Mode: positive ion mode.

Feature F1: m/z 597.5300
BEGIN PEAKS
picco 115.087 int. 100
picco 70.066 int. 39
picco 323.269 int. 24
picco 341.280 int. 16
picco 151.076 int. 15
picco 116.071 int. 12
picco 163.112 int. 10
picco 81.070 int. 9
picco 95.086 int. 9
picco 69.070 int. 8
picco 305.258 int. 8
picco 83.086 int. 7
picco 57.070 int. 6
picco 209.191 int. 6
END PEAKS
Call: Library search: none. Formula candidates: C34H69N4O4+ 0.13. Fragments with one fitting formula: 116.071 C5H10NO2+, 115.087 C5H11N2O+, 95.086 C7H11+, 83.086 C6H11+, 81.070 C6H9+, 70.066 C4H8N+, 69.070 C5H9+, 57.070 C4H9+. tR 7.4 min.

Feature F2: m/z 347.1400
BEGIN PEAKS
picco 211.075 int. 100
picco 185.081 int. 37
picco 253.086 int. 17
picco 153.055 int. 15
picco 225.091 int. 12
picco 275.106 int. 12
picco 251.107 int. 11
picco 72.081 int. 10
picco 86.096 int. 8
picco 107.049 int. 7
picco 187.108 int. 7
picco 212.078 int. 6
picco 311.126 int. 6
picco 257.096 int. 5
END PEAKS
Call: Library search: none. Formula: undetermined. Fragments with one fitting formula: 86.096 C5H12N+, 72.081 C4H10N+. tR 1.9 min.

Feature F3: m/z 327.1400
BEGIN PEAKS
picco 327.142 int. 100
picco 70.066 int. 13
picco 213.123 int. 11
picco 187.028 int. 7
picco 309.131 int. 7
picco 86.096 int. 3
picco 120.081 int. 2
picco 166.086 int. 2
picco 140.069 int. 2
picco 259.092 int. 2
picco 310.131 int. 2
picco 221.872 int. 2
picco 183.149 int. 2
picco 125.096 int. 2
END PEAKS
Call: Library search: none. Formula: undetermined. Losses from the precursor: H2O to 309.131. Fragments with one fitting formula: 120.081 C8H10N+, 86.096 C5H12N+, 70.066 C4H8N+. tR 0.7 min.

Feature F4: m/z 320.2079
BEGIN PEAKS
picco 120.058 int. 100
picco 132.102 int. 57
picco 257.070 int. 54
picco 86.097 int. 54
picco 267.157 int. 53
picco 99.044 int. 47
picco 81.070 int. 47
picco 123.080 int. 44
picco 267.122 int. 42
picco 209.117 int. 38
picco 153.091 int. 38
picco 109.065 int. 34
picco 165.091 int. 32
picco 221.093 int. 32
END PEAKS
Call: Best ion formula, uncertain: C15H30NO6+. A better scan would help confirm this. Estimated probability 0.67. tR 1.6 min.
Peaks:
- 209.117: C12H17O3+
- 165.091: C10H13O2+
- 153.091: C9H13O2+
- 120.058: C8H8O+•
- 109.065: C7H9O+
- 99.044: C5H7O2+
- 81.070: C6H9+

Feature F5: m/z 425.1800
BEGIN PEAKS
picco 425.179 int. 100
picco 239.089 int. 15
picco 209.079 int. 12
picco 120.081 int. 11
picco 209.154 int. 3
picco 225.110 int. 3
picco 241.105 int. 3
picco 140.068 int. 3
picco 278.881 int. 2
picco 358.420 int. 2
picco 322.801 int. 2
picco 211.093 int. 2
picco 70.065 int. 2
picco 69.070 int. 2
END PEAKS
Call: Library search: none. Formula: undetermined. Fragments with one fitting formula: 120.081 C8H10N+, 70.065 C4H8N+, 69.070 C5H9+. tR 0.8 min.

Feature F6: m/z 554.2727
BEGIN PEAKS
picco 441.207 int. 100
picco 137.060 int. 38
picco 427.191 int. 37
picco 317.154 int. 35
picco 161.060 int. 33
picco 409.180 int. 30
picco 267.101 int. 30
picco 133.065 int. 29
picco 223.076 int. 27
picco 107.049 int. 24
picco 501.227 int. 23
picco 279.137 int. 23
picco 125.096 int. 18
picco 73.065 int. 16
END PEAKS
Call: Ion C31H40NO8+, likely [M+NH4]+ of C31H36O8; structure open. A better scan would help confirm this. Estimated probability 0.86. tR 4.5 min.
Peaks:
- 501.227: C31H33O6+
- 441.207: C29H29O4+
- 427.191: C28H27O4+
- 409.180: C28H25O3+
- 317.154: C22H21O2+
- 279.137: C19H19O2+
- 267.101: C17H15O3+
- 223.076: C15H11O2+
- 161.060: C10H9O2+
- 137.060: C8H9O2+
- 133.065: C9H9O+
- 107.049: C7H7O+
- 73.065: C4H9O+

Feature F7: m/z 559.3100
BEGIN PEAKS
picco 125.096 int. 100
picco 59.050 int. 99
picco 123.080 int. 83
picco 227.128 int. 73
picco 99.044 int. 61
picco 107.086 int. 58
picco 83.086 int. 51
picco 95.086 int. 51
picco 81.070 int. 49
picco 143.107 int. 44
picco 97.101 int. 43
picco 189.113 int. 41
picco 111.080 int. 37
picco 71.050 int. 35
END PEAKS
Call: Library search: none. Formula candidates: C28H47O11+ 0.22. Fragments with one fitting formula: 107.086 C8H11+, 97.101 C7H13+, 95.086 C7H11+, 83.086 C6H11+, 81.070 C6H9+, 59.050 C3H7O+. tR 4.5 min.

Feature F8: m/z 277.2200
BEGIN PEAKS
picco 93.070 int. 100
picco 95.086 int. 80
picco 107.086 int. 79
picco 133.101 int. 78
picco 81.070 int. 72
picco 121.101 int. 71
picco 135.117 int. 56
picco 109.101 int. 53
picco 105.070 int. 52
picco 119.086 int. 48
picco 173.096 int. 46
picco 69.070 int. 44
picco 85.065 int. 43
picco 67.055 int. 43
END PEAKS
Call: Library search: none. Formula candidates: C15H33O2S+ 0.17. Fragments with one fitting formula: 69.070 C5H9+, 67.055 C5H7+. tR 4.7 min.

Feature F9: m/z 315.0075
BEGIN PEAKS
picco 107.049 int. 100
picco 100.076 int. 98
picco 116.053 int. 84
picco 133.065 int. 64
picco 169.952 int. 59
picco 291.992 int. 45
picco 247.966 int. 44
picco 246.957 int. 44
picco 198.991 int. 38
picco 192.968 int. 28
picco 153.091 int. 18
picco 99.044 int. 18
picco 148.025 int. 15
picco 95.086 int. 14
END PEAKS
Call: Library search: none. Formula: undetermined. Fragments with one fitting formula: 95.086 C7H11+. tR 3.4 min.

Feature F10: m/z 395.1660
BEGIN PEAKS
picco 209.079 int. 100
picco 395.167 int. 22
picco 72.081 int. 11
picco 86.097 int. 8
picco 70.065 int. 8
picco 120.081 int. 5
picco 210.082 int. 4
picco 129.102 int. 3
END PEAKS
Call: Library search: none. Formula: undetermined. Fragments with one fitting formula: 120.081 C8H10N+, 86.097 C5H12N+, 72.081 C4H10N+, 70.065 C4H8N+. tR 1.9 min.

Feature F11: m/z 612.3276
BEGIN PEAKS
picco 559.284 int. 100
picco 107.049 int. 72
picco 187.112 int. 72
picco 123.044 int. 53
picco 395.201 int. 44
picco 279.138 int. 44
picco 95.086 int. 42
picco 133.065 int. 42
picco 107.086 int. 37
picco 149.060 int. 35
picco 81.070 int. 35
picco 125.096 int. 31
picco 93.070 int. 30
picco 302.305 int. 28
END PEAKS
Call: Best ion formula, uncertain: C38H46NO6+. A better scan would help confirm this. Estimated probability 0.83. tR 5.2 min.
Peaks:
- 559.284: C38H39O4+
- 395.201: C28H27O2+
- 279.138: C19H19O2+
- 187.112: C13H15O+
- 149.060: C9H9O2+
- 133.065: C9H9O+
- 123.044: C7H7O2+
- 107.086: C8H11+
- 107.049: C7H7O+
- 95.086: C7H11+
- 93.070: C7H9+
- 81.070: C6H9+

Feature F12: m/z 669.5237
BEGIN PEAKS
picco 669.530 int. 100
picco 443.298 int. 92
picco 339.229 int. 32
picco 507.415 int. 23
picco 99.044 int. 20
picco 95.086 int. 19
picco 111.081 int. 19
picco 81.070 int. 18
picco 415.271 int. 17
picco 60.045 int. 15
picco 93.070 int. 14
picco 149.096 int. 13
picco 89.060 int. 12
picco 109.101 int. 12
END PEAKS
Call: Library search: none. Formula: undetermined. Fragments with one fitting formula: 109.101 C8H13+, 95.086 C7H11+, 93.070 C7H9+, 89.060 C4H9O2+, 81.070 C6H9+, 60.045 C2H6NO+. tR 6.6 min.

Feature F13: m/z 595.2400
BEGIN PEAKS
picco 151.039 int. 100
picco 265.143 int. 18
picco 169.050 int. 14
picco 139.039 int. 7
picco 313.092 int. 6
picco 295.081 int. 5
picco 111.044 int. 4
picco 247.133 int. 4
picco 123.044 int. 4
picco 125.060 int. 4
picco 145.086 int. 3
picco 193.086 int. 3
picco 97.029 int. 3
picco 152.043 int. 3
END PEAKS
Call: Best ion formula, uncertain: C29H39O13+. Estimated probability 0.81. tR 3.0 min.
Peaks:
- 313.092: C14H17O8+
- 295.081: C14H15O7+
- 265.143: C15H21O4+
- 247.133: C15H19O3+
- 169.050: C8H9O4+
- 151.039: C8H7O3+
- 139.039: C7H7O3+
- 123.044: C7H7O2+
- 111.044: C6H7O2+

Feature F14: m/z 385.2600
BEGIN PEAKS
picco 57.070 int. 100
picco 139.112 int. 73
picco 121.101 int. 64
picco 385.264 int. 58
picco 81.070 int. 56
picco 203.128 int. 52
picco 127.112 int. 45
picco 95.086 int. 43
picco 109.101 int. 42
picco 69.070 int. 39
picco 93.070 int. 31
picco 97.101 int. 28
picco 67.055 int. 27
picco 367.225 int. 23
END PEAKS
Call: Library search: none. Formula: undetermined. Fragments with one fitting formula: 109.101 C8H13+, 97.101 C7H13+, 95.086 C7H11+, 93.070 C7H9+, 81.070 C6H9+, 69.070 C5H9+, 67.055 C5H7+, 57.070 C4H9+. tR 5.1 min.

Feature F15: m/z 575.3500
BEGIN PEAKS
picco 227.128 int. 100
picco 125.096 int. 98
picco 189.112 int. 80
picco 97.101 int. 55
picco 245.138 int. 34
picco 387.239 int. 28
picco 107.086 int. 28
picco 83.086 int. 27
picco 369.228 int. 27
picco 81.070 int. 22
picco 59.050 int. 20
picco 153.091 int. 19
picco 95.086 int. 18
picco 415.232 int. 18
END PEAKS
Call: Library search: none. Formula: undetermined. Fragments with one fitting formula: 107.086 C8H11+, 97.101 C7H13+, 95.086 C7H11+, 83.086 C6H11+, 81.070 C6H9+, 59.050 C3H7O+. tR 4.8 min.

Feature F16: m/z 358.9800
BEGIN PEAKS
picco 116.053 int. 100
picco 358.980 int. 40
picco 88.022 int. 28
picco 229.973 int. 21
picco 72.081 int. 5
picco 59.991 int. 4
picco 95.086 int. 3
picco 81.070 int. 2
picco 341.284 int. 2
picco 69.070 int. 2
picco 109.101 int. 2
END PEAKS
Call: Likely aluminium adduct ion: AlC15H8O7S+. Estimated probability 0.62. tR 5.5 min.

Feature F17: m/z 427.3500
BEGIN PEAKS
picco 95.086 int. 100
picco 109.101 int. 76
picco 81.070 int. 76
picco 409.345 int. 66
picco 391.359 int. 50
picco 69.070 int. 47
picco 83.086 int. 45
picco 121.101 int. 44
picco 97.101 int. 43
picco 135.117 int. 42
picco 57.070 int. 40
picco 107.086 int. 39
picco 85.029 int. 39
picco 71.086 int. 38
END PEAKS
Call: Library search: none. Formula candidates: C24H47N2O4+ 0.61. Top candidate: [M+H]+ of C24H46N2O4. Assuming C24H47N2O4+: peaks explained: 409.345 C24H45N2O3+, 135.117 C10H15+, 109.101 C8H13+, 107.086 C8H11+, 97.101 C7H13+, 95.086 C7H11+, 85.029 C4H5O2+, 83.086 C6H11+, 81.070 C6H9+, 71.086 C5H11+, 69.070 C5H9+, 57.070 C4H9+. tR 6.1 min.

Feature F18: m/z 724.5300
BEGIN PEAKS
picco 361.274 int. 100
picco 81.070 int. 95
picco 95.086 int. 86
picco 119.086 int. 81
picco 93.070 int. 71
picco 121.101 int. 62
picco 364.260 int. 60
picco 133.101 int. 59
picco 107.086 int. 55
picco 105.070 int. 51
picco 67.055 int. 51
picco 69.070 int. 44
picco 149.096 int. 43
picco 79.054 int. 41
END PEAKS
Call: Best ion formula, uncertain: C41H75NO7P+. Estimated probability 0.65. tR 6.7 min.
Peaks:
- 364.260: C18H39NO4P+
- 361.274: C23H37O3+
- 119.086: C9H11+
- 107.086: C8H11+
- 105.070: C8H9+
- 95.086: C7H11+
- 93.070: C7H9+
- 81.070: C6H9+
- 79.054: C6H7+
- 69.070: C5H9+
- 67.055: C5H7+

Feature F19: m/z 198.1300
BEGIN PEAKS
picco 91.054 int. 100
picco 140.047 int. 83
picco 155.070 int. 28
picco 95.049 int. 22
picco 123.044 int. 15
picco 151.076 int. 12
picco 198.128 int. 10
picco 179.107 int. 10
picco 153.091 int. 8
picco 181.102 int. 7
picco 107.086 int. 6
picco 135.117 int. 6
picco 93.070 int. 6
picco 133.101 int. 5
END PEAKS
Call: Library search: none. Formula: undetermined. Fragments with one fitting formula: 135.117 C10H15+, 107.086 C8H11+, 93.070 C7H9+. tR 2.5 min.

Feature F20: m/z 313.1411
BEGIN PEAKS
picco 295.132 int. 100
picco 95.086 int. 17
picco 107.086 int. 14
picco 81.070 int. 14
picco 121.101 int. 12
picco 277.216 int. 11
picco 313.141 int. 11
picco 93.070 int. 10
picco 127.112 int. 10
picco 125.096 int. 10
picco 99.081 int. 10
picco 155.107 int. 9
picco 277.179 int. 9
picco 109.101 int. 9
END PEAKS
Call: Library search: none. Formula candidates: C19H21O4+ 0.69; C17H22NaO4+ 0.15. Assuming C19H21O4+: main product ions: 295.132 C19H19O3+, 155.107 C9H15O2+, 127.112 C8H15O+, 109.101 C8H13+, 107.086 C8H11+, 99.081 C6H11O+, 95.086 C7H11+, 93.070 C7H9+, 81.070 C6H9+. Losses from the precursor: H2O to 295.132. tR 3.9 min.

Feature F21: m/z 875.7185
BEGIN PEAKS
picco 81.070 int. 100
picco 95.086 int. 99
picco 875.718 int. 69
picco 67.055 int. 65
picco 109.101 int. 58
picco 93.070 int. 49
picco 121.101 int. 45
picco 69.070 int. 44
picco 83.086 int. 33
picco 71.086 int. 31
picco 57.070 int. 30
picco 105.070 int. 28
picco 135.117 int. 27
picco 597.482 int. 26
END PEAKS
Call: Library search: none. Formula: undetermined. Fragments with one fitting formula: 135.117 C10H15+, 109.101 C8H13+, 105.070 C8H9+, 95.086 C7H11+, 93.070 C7H9+, 83.086 C6H11+, 81.070 C6H9+, 71.086 C5H11+, 69.070 C5H9+, 67.055 C5H7+, 57.070 C4H9+. tR 7.5 min.

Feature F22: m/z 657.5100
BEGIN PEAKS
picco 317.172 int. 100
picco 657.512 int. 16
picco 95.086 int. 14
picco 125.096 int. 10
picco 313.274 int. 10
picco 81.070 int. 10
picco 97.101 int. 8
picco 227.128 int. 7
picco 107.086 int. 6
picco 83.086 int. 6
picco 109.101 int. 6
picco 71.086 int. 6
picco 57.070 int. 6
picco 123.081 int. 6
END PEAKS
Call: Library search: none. Formula: undetermined. Fragments with one fitting formula: 109.101 C8H13+, 107.086 C8H11+, 97.101 C7H13+, 95.086 C7H11+, 83.086 C6H11+, 81.070 C6H9+, 71.086 C5H11+, 57.070 C4H9+. tR 6.0 min.

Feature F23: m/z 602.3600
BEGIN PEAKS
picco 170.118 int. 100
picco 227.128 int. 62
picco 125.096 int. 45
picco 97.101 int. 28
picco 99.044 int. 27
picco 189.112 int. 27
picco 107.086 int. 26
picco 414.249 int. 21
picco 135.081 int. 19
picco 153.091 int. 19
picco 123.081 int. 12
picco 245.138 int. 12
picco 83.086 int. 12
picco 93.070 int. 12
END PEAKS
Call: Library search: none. Formula: undetermined. Fragments with one fitting formula: 107.086 C8H11+, 97.101 C7H13+, 93.070 C7H9+, 83.086 C6H11+. tR 4.6 min.

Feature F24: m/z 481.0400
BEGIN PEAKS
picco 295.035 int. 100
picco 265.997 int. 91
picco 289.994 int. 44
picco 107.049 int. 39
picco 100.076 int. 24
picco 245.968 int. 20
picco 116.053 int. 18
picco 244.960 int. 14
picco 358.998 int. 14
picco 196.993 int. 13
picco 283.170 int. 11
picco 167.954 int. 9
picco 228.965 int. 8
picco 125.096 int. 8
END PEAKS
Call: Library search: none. Formula candidates: C15H19N2O12P2+ 0.18. tR 3.3 min.

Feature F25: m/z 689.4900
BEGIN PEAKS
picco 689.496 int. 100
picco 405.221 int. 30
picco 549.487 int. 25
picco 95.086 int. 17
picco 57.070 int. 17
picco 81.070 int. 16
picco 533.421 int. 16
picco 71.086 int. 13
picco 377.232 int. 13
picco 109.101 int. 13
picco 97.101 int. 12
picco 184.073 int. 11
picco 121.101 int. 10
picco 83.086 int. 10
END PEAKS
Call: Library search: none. Formula candidates: C41H70O6P+ 0.29. Fragments with one fitting formula: 109.101 C8H13+, 97.101 C7H13+, 95.086 C7H11+, 83.086 C6H11+, 81.070 C6H9+, 71.086 C5H11+, 57.070 C4H9+. tR 6.7 min.

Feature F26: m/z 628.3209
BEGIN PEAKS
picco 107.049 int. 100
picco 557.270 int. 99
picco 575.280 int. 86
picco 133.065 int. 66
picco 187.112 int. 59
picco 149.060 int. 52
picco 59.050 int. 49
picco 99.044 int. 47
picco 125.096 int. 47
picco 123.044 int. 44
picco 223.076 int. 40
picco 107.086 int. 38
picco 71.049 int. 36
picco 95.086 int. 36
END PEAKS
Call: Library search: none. Formula: undetermined. Fragments with one fitting formula: 107.086 C8H11+, 95.086 C7H11+, 59.050 C3H7O+. tR 4.6 min.

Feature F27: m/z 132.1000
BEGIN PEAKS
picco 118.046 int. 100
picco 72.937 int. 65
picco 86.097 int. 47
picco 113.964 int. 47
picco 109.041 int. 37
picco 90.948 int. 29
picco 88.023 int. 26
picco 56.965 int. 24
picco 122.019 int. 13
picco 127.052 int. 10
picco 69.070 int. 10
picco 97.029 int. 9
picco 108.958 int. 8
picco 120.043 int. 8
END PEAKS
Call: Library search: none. Formula: undetermined. tR 0.9 min.

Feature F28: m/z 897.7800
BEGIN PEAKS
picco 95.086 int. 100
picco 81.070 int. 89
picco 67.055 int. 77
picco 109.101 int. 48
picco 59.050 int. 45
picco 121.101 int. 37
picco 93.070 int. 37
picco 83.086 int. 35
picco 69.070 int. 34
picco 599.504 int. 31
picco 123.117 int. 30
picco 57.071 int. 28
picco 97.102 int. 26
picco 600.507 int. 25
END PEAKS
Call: Best ion formula, uncertain: C57H102NO6+. tR 7.5 min.

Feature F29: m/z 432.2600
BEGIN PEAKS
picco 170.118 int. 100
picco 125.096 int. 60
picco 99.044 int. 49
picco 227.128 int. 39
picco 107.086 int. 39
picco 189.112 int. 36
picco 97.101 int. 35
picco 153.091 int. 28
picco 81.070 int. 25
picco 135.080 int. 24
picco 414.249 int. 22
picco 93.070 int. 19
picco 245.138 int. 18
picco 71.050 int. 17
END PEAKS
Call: Ion C21H38NO8+, likely [M+H]+ of C21H37NO8; structure open. Estimated probability 0.90. tR 3.6 min.
Peaks:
- 414.249: C21H36NO7+
- 245.138: C12H21O5+
- 227.128: C12H19O4+
- 189.112: C9H17O4+
- 170.118: C9H16NO2+
- 153.091: C9H13O2+
- 107.086: C8H11+
- 99.044: C5H7O2+
- 97.101: C7H13+
- 93.070: C7H9+
- 81.070: C6H9+
- 71.050: C4H7O+

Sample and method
Source: Homo sapiens
Acquired on: Q Exactive
Material: vagina
Clinical group: healthy
Method: C18 positive ESI, Q Exactive
Extract: ethanol-water (9:1)
Dataset: Amerindians UrbanizationGradient
Tags: feces, urine, skin, urban
